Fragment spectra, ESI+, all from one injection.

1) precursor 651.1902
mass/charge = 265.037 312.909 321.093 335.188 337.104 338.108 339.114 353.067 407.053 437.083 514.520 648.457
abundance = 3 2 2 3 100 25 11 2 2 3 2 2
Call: Likely formula C28H36O16 ([M+Na]+, ion C28H36NaO16+). Another ion of the same compound would help confirm this. Estimated probability 0.81. tR 2.5 min.

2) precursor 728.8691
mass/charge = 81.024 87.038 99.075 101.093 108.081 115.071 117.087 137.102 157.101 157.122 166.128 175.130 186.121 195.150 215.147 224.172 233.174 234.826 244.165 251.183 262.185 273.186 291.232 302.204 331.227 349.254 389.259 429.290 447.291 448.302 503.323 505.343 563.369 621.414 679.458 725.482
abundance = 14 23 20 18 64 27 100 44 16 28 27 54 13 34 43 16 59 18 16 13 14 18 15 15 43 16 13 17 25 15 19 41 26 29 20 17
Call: Unassigned. tR 5.9 min.

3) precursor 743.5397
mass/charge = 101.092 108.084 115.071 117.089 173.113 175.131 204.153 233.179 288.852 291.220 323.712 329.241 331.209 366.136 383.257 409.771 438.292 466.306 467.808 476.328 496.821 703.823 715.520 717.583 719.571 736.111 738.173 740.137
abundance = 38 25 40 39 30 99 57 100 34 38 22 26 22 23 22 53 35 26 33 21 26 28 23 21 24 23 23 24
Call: Best ion formula, uncertain: C41H77NO8P+. What was isolated is the M+1 isotope of that ion. tR 5.9 min.

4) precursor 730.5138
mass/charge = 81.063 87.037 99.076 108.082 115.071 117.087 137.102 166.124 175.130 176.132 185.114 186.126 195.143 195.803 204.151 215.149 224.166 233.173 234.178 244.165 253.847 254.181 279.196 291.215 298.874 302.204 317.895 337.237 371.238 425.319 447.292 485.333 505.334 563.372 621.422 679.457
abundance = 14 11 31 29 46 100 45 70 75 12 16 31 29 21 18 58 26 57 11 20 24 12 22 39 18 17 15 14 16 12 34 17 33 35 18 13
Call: Best ion formula, uncertain: C41H74NNaO6P+. Another ion of the same compound would help confirm this. tR 6.1 min.

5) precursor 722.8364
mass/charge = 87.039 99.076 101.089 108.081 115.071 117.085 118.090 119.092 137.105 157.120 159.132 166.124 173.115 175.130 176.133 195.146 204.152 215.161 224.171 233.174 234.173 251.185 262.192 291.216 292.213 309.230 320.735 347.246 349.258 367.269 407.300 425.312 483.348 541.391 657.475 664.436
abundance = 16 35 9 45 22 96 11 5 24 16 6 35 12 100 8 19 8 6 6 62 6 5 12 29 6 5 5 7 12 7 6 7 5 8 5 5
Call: No confident match or formula. tR 6.1 min.

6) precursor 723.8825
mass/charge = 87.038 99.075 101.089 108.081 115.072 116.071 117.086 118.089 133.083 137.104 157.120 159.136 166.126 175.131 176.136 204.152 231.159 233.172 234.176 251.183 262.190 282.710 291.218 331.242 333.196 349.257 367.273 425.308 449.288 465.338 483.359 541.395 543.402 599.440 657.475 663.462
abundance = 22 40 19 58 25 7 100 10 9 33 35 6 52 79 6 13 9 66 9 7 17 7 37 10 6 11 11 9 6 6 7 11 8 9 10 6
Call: No annotation. tR 6.2 min.

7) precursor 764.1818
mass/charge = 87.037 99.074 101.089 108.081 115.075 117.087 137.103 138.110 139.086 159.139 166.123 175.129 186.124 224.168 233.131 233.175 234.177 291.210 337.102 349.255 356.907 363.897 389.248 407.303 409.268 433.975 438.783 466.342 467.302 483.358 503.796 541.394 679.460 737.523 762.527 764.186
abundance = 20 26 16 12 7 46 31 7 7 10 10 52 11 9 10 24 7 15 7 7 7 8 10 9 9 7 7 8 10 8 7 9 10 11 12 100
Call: Unknown. tR 6.6 min.

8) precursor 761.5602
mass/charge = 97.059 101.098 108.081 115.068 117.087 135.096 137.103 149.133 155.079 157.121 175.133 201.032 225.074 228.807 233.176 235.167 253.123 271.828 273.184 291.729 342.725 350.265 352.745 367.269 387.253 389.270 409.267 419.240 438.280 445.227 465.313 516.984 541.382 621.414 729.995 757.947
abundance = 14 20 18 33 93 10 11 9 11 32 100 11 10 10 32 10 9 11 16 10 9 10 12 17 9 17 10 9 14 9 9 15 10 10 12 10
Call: No confident match or formula. tR 7.2 min.

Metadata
Acquired on: maXis
Run type: blank
Project: DrugMetabolism
MassIVE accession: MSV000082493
